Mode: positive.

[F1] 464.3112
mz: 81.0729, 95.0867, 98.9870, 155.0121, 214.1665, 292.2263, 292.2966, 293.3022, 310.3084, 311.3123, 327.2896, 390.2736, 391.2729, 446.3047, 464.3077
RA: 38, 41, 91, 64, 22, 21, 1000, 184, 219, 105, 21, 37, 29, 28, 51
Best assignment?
Composition C23H47NO6P+; not identified further. A better scan would help confirm this. RT 6.9 min.

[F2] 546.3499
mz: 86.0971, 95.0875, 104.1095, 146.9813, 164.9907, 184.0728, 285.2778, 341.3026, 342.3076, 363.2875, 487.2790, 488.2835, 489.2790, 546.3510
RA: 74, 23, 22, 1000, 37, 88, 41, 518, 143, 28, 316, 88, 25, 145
label: C5H12N+, -, -, C2H5NaO4P+, -, -, C18H37O2+, -, -, -, C23H45NaO7P+ loss of C3H9N, -, -, C26H54NNaO7P+ precursor
What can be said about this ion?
Probably LPC 18:0, C26H54NO7P, as [M+Na]+. (p = 0.77). RT 7.1 min.

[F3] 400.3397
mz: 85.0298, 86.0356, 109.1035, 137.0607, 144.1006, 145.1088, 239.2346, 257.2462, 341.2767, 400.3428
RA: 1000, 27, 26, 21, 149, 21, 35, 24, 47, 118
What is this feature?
Composition C23H46NO4+; not identified further. A better scan would help confirm this. RT 7.2 min.

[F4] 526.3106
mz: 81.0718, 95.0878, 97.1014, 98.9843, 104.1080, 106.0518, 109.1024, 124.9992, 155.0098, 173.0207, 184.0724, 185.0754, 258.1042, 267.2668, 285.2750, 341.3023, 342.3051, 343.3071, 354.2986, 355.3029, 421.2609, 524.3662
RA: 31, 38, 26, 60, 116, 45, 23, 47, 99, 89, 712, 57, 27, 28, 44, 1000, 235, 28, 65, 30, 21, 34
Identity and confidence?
Composition C24H49NO9P+; not identified further. RT 7.5 min.

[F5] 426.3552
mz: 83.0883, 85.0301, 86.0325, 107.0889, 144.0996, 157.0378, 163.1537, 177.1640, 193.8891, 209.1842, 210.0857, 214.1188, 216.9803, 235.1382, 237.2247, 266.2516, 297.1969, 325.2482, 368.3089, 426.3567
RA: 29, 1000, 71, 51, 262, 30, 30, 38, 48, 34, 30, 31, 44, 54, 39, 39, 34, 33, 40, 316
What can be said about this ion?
Composition C25H48NO4+; not identified further. A better scan would help confirm this. Much of the strong signal is not assigned to this ion. RT 7.4 min.

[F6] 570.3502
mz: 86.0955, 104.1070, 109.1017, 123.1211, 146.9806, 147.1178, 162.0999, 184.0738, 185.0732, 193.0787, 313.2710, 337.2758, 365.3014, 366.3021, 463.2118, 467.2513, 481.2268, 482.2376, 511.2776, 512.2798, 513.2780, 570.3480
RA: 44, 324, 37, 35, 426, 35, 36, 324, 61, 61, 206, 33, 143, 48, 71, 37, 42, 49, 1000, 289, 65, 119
label: C5H12N+, C5H14NO+, -, -, -, -, -, -, -, -, -, -, C21H42NaO3+, -, -, -, -, -, C25H45NaO7P+ loss of C3H9N, -, -, C28H54NNaO7P+ precursor
Identity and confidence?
Tentatively the lipid LPC 20:2 (C28H54NO7P, [M+Na]+). (p = 0.51). RT 7.0 min.

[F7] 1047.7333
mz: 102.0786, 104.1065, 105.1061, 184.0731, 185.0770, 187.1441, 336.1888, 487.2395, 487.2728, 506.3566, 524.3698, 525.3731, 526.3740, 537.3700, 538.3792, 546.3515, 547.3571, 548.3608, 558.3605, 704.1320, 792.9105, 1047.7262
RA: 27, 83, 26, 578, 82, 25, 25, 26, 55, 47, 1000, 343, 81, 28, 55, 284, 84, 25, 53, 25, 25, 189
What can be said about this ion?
Composition C52H109N2O14P2+; not identified further. Much of the strong signal is not assigned to this ion. RT 7.1 min.

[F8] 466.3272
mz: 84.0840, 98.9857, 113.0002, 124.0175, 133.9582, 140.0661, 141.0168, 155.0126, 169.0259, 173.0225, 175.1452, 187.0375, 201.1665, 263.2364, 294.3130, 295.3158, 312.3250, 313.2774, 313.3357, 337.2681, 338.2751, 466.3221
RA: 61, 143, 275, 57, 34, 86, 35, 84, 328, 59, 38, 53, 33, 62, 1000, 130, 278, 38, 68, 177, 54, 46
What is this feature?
Composition C23H49NO6P+; not identified further. RT 7.4 min.

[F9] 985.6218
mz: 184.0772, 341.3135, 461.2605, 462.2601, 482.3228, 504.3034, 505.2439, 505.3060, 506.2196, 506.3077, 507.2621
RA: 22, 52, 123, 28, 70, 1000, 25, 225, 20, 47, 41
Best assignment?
Tentative composition C46H96N2NaO14P2+. (p = 0.78). RT 7.2 min.

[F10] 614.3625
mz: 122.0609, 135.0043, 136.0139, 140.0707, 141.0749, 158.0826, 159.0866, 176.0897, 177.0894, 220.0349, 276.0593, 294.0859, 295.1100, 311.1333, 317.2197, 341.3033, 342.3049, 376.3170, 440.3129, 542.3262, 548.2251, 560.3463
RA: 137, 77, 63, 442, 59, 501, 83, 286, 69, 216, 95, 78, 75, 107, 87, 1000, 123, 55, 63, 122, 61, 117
label: C7H8NO+, -, -, C7H10NO2+, -, -, -, -, -, -, -, -, C15H20O4P+, -, -, C21H41O3+, -, -, C21H47NO6P+, C28H49NO7P+ loss of H8O4, -, -
Which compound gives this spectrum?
Tentative composition C28H57NO11P+. This ion alone may not settle the call. (p = 0.71). RT 7.1 min.

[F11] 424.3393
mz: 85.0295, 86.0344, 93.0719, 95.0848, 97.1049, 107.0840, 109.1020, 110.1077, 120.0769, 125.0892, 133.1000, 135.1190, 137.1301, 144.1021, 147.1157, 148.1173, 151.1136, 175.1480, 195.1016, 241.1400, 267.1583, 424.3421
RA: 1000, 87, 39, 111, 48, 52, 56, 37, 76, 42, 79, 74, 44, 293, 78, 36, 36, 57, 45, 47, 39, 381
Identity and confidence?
Composition C25H46NO4+; not identified further. A better scan would help confirm this. RT 6.9 min.

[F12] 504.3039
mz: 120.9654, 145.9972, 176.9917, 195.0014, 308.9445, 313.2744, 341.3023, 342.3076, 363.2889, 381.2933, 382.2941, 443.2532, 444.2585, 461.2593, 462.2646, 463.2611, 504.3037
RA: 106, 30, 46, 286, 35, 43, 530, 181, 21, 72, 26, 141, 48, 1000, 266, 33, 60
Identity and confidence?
Composition C23H48NNaO7P+; not identified further. A better scan would help confirm this. RT 7.2 min.

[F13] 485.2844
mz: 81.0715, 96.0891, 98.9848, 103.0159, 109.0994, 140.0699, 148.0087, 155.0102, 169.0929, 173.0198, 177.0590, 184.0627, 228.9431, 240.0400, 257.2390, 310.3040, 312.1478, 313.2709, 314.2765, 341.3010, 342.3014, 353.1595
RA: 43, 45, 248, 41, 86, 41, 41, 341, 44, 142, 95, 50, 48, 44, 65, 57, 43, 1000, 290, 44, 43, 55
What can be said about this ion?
Composition C22H46O9P+; not identified further. RT 7.3 min.

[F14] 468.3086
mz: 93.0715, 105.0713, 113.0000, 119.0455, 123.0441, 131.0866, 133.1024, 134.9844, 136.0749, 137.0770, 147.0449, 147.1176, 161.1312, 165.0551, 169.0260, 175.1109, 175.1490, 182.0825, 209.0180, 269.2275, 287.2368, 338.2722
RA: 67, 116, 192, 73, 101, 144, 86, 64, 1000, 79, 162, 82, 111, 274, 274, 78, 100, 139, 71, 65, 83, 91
label: -, -, -, -, C7H7O2+, -, -, -, C8H10NO+, -, C9H7O2+, C11H15+, -, C9H9O3+, -, C12H15O+, C13H19+, -, -, C20H29+, C20H31O+, -
Identity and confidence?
Tentatively the lipid FA 20:4 amide of tyrosine (C29H41NO4, [M+H]+). A better scan would help confirm this. (p = 0.62). RT 7.6 min.

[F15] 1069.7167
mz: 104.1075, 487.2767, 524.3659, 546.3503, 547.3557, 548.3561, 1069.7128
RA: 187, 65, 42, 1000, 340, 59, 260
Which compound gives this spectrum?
Composition C52H108N2NaO14P2+; not identified further. Much of the strong signal is not assigned to this ion. RT 7.2 min.

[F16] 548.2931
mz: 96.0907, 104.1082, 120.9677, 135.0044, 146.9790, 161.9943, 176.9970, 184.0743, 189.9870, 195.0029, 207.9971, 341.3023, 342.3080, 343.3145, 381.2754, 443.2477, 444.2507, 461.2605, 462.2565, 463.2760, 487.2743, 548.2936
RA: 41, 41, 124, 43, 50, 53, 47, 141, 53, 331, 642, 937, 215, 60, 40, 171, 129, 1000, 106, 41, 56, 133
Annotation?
Composition C24H48NNaO9P+; not identified further. RT 7.6 min.

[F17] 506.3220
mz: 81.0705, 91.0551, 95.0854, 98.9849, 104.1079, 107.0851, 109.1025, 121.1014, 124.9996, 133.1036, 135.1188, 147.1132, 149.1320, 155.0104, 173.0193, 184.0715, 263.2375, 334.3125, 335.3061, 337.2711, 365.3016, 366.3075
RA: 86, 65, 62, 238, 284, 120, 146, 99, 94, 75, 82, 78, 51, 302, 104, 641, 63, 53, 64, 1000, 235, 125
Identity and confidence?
Composition C25H49NO7P+; not identified further. A better scan would help confirm this. RT 6.9 min.

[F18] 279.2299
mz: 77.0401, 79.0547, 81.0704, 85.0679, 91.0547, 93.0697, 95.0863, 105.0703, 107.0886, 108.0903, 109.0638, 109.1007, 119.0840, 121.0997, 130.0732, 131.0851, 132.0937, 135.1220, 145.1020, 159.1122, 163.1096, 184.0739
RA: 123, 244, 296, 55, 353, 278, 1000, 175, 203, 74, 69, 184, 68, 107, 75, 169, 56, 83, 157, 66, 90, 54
label: -, C6H7+, C6H9+, -, C7H7+, C7H9+, C7H11+, C8H9+, -, -, C7H9O+, C8H13+, -, -, -, C10H11+, -, -, C11H13+, -, -, -
What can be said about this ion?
Probably FA 18:3, C18H30O2, as [M+H]+. (p = 0.72). RT 6.8 min.

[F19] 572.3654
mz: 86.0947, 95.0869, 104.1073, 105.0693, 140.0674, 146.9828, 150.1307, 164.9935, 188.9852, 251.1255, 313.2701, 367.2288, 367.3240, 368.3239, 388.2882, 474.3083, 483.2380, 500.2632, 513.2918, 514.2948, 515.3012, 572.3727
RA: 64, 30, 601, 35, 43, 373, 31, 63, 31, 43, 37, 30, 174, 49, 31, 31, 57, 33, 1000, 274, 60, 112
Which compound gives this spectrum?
Composition C28H56NNaO7P+; not identified further. A better scan would help confirm this. RT 7.4 min.

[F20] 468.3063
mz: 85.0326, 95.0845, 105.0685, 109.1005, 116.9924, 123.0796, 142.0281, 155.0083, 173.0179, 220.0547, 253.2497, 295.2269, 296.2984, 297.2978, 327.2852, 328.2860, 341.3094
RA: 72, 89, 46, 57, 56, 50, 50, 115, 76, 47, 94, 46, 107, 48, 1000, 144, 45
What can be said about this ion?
Composition C22H47NO7P+; not identified further. A better scan would help confirm this. RT 6.8 min.

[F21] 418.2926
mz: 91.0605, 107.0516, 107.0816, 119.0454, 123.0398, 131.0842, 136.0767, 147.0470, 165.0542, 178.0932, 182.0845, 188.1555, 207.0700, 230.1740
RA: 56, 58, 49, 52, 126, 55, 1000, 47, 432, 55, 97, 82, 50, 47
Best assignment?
Composition C25H40NO4+; not identified further. A better scan would help confirm this. RT 7.4 min.

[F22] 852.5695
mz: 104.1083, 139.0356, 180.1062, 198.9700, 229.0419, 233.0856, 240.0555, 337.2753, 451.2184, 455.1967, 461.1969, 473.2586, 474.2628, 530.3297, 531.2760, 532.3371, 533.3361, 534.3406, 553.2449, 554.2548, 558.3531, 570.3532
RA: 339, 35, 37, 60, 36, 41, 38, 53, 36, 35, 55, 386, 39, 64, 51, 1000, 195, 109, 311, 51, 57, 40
label: -, -, -, -, -, -, -, C21H37O3+, -, -, C28H29O6+, -, -, -, -, -, C30H47NO7+•, -, C27H40NO9P+•, -, -, -
Annotation?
Tentative composition C47H83NO10P+. (p = 0.57). RT 6.9 min.

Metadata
Species: Mus musculus
Mass spectrometer: maXis 4G
Preparation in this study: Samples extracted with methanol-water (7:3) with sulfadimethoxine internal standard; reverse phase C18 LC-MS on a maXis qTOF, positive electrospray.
Run details: extract: methanol-water (7:3); treatment: vehicle; material: jejunum
Project: Bile acids gavage experiment
MassIVE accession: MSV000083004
